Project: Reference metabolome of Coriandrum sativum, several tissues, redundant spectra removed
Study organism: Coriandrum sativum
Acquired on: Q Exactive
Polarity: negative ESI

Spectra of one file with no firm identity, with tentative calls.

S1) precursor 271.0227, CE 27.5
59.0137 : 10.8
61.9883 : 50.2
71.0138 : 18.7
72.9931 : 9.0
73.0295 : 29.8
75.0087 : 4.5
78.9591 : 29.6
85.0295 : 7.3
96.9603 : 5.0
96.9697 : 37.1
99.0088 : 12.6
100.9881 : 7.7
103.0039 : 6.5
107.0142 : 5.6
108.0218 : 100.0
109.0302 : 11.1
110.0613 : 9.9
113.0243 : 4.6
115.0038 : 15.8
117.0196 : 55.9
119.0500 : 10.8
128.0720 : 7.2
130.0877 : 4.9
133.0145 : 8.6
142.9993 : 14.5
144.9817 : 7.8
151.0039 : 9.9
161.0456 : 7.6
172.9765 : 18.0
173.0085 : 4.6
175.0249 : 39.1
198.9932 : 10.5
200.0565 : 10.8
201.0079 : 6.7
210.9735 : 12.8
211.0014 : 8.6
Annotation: Low-mass fragments fit 142.9993 C5H3O5-, 117.0196 C4H5O4-, 115.0038 C4H3O4-, 110.0613 C6H8NO-, 109.0302 C6H5O2-, 103.0039 C3H3O4-, 99.0088 C4H3O3-, 85.0295 C4H5O2-, 73.0295 C3H5O2-, 72.9931 C2HO3-, 71.0138 C3H3O2-, 59.0137 C2H3O2-.

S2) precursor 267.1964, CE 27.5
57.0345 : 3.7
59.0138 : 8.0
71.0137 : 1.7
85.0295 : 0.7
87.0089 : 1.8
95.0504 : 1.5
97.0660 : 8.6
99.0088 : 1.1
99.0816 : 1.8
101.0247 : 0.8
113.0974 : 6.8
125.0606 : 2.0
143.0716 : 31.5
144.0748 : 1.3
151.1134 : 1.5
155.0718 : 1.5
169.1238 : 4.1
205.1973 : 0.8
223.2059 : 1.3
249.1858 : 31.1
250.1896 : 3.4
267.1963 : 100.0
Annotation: Tentatively the lipid FA 16:2;O (C16H28O3, [M-H]-).
Annotated peaks: 267.1963: precursor; 249.1858: C16H25O2-; 169.1238: C10H17O2-; 155.0718: C8H11O3-; 151.1134: C10H15O-; 143.0716: C7H11O3-; 125.0606: C7H9O2-; 113.0974: C7H13O-; 99.0816: C6H11O-; 97.0660: C6H9O-; 95.0504: C6H7O-; 87.0089: C3H3O3-; 71.0137: C3H3O2-; 59.0138: C2H3O2-; 57.0345: C3H5O-

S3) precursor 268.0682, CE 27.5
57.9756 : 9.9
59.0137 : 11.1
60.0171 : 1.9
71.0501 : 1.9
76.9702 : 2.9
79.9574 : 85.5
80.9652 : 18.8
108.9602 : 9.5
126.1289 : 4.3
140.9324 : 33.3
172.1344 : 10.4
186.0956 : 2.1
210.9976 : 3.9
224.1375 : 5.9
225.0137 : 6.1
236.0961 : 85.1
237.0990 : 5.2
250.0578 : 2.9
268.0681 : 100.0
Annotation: Formula candidates: C9H18NO4S2- (score 0.65, explains 90%). The first would be C9H19NO4S2 as [M-H]-. Assuming C9H18NO4S2-: fragment formulas: 236.0961 C9H18NO4S-, 172.1344 C9H18NO2-, 140.9324 CHO4S2-, 126.1289 C8H16N-, 108.9602 CHO4S-, 80.9652 HO3S-, 59.0137 C2H3O2-, 57.9756 CNS-.

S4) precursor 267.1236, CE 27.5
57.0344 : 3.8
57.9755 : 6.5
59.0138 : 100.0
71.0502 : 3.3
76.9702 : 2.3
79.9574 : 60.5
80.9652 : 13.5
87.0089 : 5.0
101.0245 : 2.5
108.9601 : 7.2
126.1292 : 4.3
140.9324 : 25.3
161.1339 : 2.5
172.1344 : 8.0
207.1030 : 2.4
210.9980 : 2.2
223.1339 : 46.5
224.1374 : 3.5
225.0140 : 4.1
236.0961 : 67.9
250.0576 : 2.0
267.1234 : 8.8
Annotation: C14H19O5-; most likely C14H20O5 as [M-H]-. No structure assigned. Some main peaks are unassigned, so the spectrum may be mixed.

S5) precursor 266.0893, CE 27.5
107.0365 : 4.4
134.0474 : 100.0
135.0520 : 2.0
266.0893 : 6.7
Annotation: [M-H]- of C10H13N5O4, probably Adenosine, Nc1ncnc2c1ncn2C1OC(CO)C(O)C1O.
Ranked candidates for C10H13N5O4 [M-H]-: Adenosine, Nc1ncnc2c1ncn2C1OC(CO)C(O)C1O (78%); something else (22%)
Annotated peaks: 266.0893: precursor; 134.0474: C5H4N5- deprotonated adenine; 107.0365: C4H3N4-

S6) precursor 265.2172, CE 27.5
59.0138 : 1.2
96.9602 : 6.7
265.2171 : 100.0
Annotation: Best ion formula, uncertain: C17H29O2-.

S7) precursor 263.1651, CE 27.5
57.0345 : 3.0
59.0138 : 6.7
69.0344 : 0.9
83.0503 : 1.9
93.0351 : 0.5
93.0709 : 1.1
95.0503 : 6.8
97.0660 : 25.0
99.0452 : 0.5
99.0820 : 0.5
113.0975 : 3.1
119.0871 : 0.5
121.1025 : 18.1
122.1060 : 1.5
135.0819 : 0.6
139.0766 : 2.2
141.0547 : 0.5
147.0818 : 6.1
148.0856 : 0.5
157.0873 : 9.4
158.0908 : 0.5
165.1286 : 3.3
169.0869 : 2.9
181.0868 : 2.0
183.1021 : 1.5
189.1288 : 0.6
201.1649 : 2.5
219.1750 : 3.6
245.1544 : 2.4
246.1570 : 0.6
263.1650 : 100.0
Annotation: Tentatively the lipid FA 16:4;O (C16H24O3, [M-H]-).
Annotated peaks: 263.1650: precursor; 245.1544: C16H21O2-; 219.1750: C15H23O-; 201.1649: C15H21-; 183.1021: C10H15O3-; 181.0868: C10H13O3-; 169.0869: C9H13O3-; 165.1286: C11H17O-; 157.0873: C8H13O3-; 147.0818: C10H11O-; 139.0766: C8H11O2-; 121.1025: C9H13-; 113.0975: C7H13O-; 97.0660: C6H9O-; 95.0503: C6H7O-; 93.0709: C7H9-; 83.0503: C5H7O-; 59.0138: C2H3O2-; 57.0345: C3H5O-

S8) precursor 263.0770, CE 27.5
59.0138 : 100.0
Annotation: C10H15O8-; most likely C10H16O8 as [M-H]-. No structure assigned.
Annotated peaks: 59.0138: C2H3O2-

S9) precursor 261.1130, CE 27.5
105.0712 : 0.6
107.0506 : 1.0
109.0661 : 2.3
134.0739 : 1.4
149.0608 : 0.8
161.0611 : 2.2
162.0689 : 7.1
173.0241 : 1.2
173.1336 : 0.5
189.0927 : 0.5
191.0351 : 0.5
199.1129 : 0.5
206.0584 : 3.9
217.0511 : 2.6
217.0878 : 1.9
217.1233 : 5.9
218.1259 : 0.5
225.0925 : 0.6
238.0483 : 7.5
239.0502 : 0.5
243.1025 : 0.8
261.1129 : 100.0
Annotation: The ion is C15H17O4-. Class: Benzene and substituted derivatives.
Annotated peaks: 261.1129: precursor; 243.1025: C15H15O3-; 225.0925: C15H13O2-; 217.1233: C14H17O2-; 217.0878: C13H13O3-; 217.0511: C12H9O4-; 206.0584: C11H10O4-•; 199.1129: C14H15O-; 191.0351: C10H7O4-; 189.0927: C12H13O2-; 173.1336: C13H17-; 162.0689: C10H10O2-•; 161.0611: C10H9O2-; 149.0608: C9H9O2-; 134.0739: C9H10O-•; 109.0661: C7H9O-; 107.0506: C7H7O-; 105.0712: C8H9-

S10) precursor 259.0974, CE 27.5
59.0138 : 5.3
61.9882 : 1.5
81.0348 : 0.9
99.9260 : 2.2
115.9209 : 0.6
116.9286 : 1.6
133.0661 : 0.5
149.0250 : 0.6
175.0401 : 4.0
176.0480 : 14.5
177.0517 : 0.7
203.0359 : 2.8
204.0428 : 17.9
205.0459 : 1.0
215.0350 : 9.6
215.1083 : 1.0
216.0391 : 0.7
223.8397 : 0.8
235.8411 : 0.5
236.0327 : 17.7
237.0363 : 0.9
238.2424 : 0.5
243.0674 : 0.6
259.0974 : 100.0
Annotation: [M-H]- of C15H16O4; a weak lead is Peucenin, CC(C)=CCc1c(O)cc2oc(C)cc(=O)c2c1O or something close to it.
Ranked candidates for C15H16O4 [M-H]-: Peucenin, CC(C)=CCc1c(O)cc2oc(C)cc(=O)c2c1O (36%); CC(C)=CCc1c(O)cc(O)c2c(=O)cc(C)oc12 (18%); CC(C)=CCc1cc2oc(C)cc(=O)c2c(O)c1O (in silico) (3%); something else (43%)
Annotated peaks: 259.0974: precursor; 215.1083: C14H15O2-; 215.0350: C12H7O4-; 204.0428: C11H8O4-•; 203.0359: C11H7O4-; 176.0480: C10H8O3-•; 175.0401: C10H7O3-; 81.0348: C5H5O-; 59.0138: C2H3O2-

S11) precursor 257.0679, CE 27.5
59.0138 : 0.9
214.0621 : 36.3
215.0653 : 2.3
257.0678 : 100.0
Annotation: C12H9N4O3-; most likely C12H10N4O3 as [M-H]-. No structure assigned.
Annotated peaks: 257.0678: precursor; 214.0621: C11H8N3O2-

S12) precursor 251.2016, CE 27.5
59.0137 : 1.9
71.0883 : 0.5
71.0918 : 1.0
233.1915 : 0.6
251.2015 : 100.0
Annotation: C16H27O2-; most likely C16H28O2 as [M-H]-. No structure assigned.
Annotated peaks: 251.2015: precursor; 233.1915: C16H25O-; 59.0137: C2H3O2-

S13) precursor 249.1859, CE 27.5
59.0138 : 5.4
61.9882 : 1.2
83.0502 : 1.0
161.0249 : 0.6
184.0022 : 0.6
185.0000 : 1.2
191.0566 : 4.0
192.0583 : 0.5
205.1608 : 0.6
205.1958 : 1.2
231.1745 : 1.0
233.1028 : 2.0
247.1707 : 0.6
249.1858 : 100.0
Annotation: The ion is C16H25O2-.

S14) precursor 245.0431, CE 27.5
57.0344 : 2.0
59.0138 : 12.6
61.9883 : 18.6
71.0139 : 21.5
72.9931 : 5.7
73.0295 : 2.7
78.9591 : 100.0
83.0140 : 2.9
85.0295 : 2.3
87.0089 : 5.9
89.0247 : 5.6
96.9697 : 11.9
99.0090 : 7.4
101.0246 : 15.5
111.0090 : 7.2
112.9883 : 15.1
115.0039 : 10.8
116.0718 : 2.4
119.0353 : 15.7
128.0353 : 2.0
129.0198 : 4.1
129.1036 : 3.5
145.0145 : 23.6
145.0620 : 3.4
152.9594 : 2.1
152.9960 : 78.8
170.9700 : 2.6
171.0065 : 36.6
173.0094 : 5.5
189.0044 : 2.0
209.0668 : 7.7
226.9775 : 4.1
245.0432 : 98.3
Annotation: Best ion formula, uncertain: C6H14O8P-.
Annotated peaks: 245.0432: precursor; 171.0065: C3H8O6P-; 152.9960: C3H6O5P-; 145.0145: C5H5O5-; 129.0198: C5H5O4-; 119.0353: C4H7O4-; 115.0039: C4H3O4-; 112.9883: C4HO4-; 111.0090: C5H3O3-; 101.0246: C4H5O3-; 99.0090: C4H3O3-; 96.9697: H2O4P-; 89.0247: C3H5O3-; 87.0089: C3H3O3-; 78.9591: O3P-; 72.9931: C2HO3-; 71.0139: C3H3O2-; 59.0138: C2H3O2-

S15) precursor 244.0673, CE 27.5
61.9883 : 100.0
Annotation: Best ion formula, uncertain: C6H14NO9-.
